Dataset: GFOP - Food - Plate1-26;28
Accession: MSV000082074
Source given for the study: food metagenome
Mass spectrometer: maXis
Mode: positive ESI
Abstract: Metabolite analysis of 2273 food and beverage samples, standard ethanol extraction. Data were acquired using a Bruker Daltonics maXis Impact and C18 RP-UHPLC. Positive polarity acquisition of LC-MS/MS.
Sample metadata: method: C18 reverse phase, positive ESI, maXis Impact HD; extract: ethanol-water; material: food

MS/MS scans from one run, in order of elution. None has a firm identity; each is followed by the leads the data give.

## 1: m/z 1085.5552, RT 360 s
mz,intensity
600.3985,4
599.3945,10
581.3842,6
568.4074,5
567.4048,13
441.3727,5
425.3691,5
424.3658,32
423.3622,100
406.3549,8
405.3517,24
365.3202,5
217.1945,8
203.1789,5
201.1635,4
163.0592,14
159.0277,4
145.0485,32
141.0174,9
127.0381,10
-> Assigned ions: 423.3622 C30H47O+, 217.1945 C16H25+, 163.0592 C6H11O5+, 145.0485 C6H9O4+, 141.0174 C6H5O4+, 127.0381 C6H7O3+. Likely CC1=C(O)C(=O)CC(OC2CC(C)(C)CC3C4=CCC5C6(C)CCC(OC7OC(C(=O)O)C(O)C(O)C7OC7OC(CO)C(O)C(O)C7OC7OC(CO)C(O)C(O)C7O)C(C)(CO)C6CCC5(C)C4(C)CCC23C)O1 or a close isomer (C54H84O22, [M+H]+). Likely class: Prenol lipids.
Possible structures for C54H84O22 [M+H]+ (probability): CC1=C(O)C(=O)CC(OC2CC(C)(C)CC3C4=CCC5C6(C)CCC(OC7OC(C(=O)O)C(O)C(O)C7OC7OC(CO)C(O)C(O)C7OC7OC(CO)C(O)C(O)C7O)C(C)(CO)C6CCC5(C)C4(C)CCC23C)O1, p=70% | CC1=C(O)C(=O)CC(OC23CCC(C)(C)CC2C2=CCC4C5(C)CCC(OC6OC(C(=O)O)C(O)C(O)C6OC6OC(CO)C(O)C(O)C6OC6OC(CO)C(O)C(O)C6O)C(C)(CO)C5CCC4(C)C2(C)CC3C)O1, p=7% | other, p=23%

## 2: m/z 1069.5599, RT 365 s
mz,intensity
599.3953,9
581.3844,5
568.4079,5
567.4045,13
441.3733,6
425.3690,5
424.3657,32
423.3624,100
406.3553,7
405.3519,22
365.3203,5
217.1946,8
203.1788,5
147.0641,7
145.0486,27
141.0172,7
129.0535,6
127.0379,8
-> Assigned ions: 423.3624 C30H47O+, 145.0486 C6H9O4+, 127.0379 C6H7O3+. Likely Soyasaponin bg, CC1=C(O)C(=O)CC(OC2CC(C)(C)CC3C4=CCC5C6(C)CCC(OC7OC(C(=O)O)C(O)C(O)C7OC7OC(CO)C(O)C(O)C7OC7OC(C)C(O)C(O)C7O)C(C)(CO)C6CCC5(C)C4(C)CCC23C)O1 or a close isomer (C54H84O21, [M+H]+).
Possible structures for C54H84O21 [M+H]+ (probability): Soyasaponin bg, CC1=C(O)C(=O)CC(OC2CC(C)(C)CC3C4=CCC5C6(C)CCC(OC7OC(C(=O)O)C(O)C(O)C7OC7OC(CO)C(O)C(O)C7OC7OC(C)C(O)C(O)C7O)C(C)(CO)C6CCC5(C)C4(C)CCC23C)O1, p=72% | other, p=28%

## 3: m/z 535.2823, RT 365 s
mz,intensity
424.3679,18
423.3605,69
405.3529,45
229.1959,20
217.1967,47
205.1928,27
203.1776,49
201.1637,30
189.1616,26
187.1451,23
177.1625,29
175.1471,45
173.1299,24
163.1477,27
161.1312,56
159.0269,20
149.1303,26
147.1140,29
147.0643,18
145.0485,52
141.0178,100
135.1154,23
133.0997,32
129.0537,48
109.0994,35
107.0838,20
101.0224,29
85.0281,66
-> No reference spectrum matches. No confident formula. Low-mass fragments fit 161.1312 C12H17+, 101.0224 C4H5O3+, 85.0281 C4H5O2+.

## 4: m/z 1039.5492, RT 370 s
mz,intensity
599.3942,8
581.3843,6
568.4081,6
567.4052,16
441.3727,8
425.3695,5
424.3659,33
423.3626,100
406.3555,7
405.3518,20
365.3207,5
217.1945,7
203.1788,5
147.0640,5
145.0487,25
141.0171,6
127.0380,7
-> Main product ions: 441.3727 C30H49O2+, 423.3626 C30H47O+, 217.1945 C16H25+, 145.0487 C6H9O4+, 141.0171 C6H5O4+, 127.0380 C6H7O3+. Likely 3-Rha(1-2)Ara(1-2)GluA-22-DDMP Soyasaponenol B (NMR), CC1=C(O)C(=O)CC(OC2CC(C)(C)CC3C4=CCC5C6(C)CCC(OC7OC(C(=O)O)C(O)C(O)C7OC7OCC(O)C(O)C7OC7OC(C)C(O)C(O)C7O)C(C)(CO)C6CCC5(C)C4(C)CCC23C)O1 or a close isomer (C53H82O20, [M+H]+). Likely class: Organooxygen compounds.
Possible structures for C53H82O20 [M+H]+ (probability): 3-Rha(1-2)Ara(1-2)GluA-22-DDMP Soyasaponenol B (NMR), CC1=C(O)C(=O)CC(OC2CC(C)(C)CC3C4=CCC5C6(C)CCC(OC7OC(C(=O)O)C(O)C(O)C7OC7OCC(O)C(O)C7OC7OC(C)C(O)C(O)C7O)C(C)(CO)C6CCC5(C)C4(C)CCC23C)O1, p=80% | other, p=20%

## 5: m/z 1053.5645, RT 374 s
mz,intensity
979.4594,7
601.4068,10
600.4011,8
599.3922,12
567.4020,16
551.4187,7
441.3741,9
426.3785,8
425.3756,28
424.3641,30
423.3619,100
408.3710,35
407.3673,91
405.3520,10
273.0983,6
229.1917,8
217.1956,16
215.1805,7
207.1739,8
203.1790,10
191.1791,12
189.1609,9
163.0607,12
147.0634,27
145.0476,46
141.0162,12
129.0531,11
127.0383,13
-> Fragment formulas: 425.3756 C30H49O+, 423.3619 C30H47O+, 407.3673 C30H47+, 145.0476 C6H9O4+. [M+H-2H2O]+ of C54H88O22; a weak lead is CC1OC(OC2C(OC3C(OC4CCC5(C)C(CCC6(C)C5CC=C5C7CC(C)(C)CC(O)C7(C)CCC56C)C4(C)C)OC(C(=O)O)C(O)C3O)OC(CO)C(O)C2OC2OC(CO)C(O)C(O)C2O)C(O)C(O)C1O or something close to it.
Possible structures for C54H88O22 [M+H-2H2O]+ (probability): CC1OC(OC2C(OC3C(OC4CCC5(C)C(CCC6(C)C5CC=C5C7CC(C)(C)CC(O)C7(C)CCC56C)C4(C)C)OC(C(=O)O)C(O)C3O)OC(CO)C(O)C2OC2OC(CO)C(O)C(O)C2O)C(O)C(O)C1O, p=8% | CC1OC(OC2C(OC3C(OC4CCC5(C)C(CCC6(C)C5CC=C5C7CC(C)(C)CC(OC8OC(CO)C(O)C(O)C8O)C7(C)CCC56C)C4(C)C)OC(C(=O)O)C(O)C3O)OC(CO)C(O)C2O)C(O)C(O)C1O, p=5% | other, p=87%

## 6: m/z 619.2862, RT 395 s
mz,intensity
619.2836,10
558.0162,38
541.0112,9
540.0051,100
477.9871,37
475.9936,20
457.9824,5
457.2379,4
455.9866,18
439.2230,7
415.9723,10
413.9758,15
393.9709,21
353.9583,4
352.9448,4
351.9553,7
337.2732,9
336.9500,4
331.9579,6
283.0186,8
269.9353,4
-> Composition C27H49NaO12P+; not identified further. A better scan would help confirm this. Some main peaks are unassigned, so the spectrum may be mixed.

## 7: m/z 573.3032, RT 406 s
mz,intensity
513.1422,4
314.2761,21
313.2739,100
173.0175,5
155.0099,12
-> Assigned ions: 313.2739 C19H37O3+, 155.0099 C3H8O5P+. Likely the lipid LPI 16:0 (C25H49O12P, [M+H]+).

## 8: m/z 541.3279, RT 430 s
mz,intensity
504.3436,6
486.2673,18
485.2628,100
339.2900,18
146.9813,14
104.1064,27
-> Ion formula probably C29H50O7P+. Another ion of the same compound would help confirm this.

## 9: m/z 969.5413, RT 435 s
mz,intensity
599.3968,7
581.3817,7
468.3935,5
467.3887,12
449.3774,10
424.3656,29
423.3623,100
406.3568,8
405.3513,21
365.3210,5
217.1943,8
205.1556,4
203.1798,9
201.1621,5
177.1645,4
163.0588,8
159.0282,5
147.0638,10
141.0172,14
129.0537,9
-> Fragments: 423.3623 C30H47O+, 405.3513 C30H45+. Likely formula C50H80O18 ([M+H]+, ion C50H81O18+).

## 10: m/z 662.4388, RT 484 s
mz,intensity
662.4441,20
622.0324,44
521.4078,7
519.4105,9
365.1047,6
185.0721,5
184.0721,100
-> Main product ions: 521.4078 C32H58O3P+, 184.0721 C5H15NO4P+. Likely the lipid PS O-28:2 (C34H64NO9P, [M+H]+).

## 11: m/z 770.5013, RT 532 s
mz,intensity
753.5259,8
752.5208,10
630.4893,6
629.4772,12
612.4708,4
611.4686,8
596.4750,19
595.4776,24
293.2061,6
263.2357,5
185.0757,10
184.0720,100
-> Ion formula probably C41H73NO10P+. A better scan would help confirm this.

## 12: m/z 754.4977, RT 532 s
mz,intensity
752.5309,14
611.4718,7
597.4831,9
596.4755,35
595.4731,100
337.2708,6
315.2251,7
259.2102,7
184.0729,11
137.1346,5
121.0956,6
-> Assigned ions: 337.2708 C21H37O3+, 184.0729 C5H15NO4P+. Composition C41H73NO9P+; not identified further.

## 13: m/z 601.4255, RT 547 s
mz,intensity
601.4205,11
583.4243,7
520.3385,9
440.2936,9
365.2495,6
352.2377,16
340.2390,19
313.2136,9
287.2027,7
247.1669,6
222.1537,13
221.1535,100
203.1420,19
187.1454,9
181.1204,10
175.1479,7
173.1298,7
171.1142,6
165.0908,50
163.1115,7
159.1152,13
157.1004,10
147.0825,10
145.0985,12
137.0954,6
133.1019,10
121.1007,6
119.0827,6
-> Peaks explained: 221.1535 C14H21O2+, 203.1420 C14H19O+, 165.0908 C10H13O2+, 159.1152 C12H15+. Ion formula probably C40H57O4+.

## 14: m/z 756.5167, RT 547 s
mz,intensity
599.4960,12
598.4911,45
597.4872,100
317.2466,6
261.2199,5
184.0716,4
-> Fragment formulas: 597.4872 C39H65O4+, 317.2466 C21H33O2+, 261.2199 C18H29O+, 184.0716 C5H15NO4P+. Tentatively the lipid PE 36:4;O (C41H74NO9P, [M+H]+).

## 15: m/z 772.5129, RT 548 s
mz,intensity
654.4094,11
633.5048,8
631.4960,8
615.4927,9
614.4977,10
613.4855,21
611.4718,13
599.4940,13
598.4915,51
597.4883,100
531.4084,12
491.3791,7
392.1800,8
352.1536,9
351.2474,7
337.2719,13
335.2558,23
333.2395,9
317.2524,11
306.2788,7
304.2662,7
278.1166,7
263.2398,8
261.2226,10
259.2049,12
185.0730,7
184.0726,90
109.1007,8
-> Peaks explained: 598.4915 C35H69NO4P+, 597.4883 C39H65O4+, 184.0726 C5H15NO4P+. Ion formula probably C41H75NO10P+.

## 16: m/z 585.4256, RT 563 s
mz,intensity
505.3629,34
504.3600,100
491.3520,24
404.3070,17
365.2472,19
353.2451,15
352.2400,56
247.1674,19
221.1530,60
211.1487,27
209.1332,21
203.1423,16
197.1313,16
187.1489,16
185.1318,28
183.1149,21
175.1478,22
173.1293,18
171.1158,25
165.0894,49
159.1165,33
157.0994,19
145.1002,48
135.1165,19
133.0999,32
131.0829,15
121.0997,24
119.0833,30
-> Fragments: 221.1530 C14H21O2+, 165.0894 C10H13O2+. Ion formula probably C40H57O3+.
Possible structures for C40H56O3 [M+H]+ (probability): Antheraxanthin, CC(C=CC=C(C)C=CC1=C(C)CC(O)CC1(C)C)=CC=CC=C(C)C=CC=C(C)C=CC12OC1(C)CC(O)CC2(C)C, p=14% | capsanthin, CC(C=CC=C(C)C=CC(=O)C1(C)CC(O)CC1(C)C)=CC=CC=C(C)C=CC=C(C)C=CC1=C(C)CC(O)CC1(C)C, p=8% | Flavoxanthin, CC(C=CC=C(C)C=CC1C(C)=CC(O)CC1(C)C)=CC=CC=C(C)C=CC=C(C)C1C=C2C(C)(C)CC(O)CC2(C)O1, p=4% | other, p=74%

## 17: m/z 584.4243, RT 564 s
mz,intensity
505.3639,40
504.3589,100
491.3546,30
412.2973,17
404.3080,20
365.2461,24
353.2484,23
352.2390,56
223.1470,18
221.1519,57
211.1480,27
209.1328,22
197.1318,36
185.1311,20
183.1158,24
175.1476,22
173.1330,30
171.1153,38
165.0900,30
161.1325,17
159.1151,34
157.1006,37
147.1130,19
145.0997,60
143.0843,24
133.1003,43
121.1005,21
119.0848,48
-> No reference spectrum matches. No confident formula. Low-mass fragments fit 157.1006 C12H13+, 133.1003 C10H13+, 119.0848 C9H11+.

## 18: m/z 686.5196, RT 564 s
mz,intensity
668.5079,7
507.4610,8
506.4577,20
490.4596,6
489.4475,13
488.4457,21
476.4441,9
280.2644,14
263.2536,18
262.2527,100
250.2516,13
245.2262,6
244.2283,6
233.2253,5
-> Fragments: 488.4457 C32H58NO2+, 262.2527 C18H32N+. Tentatively the lipid HexCer 32:2;O3 (C38H71NO9, [M+H]+).

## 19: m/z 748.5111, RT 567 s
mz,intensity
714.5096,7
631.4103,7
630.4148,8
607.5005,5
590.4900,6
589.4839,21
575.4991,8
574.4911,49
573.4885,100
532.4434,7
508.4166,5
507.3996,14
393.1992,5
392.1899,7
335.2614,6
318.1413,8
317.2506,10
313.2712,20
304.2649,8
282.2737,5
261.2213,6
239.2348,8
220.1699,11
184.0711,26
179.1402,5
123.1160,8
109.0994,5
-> Peaks explained: 589.4839 C37H65O5+, 573.4885 C37H65O4+, 507.3996 C31H55O5+, 313.2712 C19H37O3+, 220.1699 C14H22NO+, 184.0711 C5H15NO4P+. Likely formula C39H74NO10P ([M+H]+, ion C39H75NO10P+). Likely class: Glycerophospholipids.
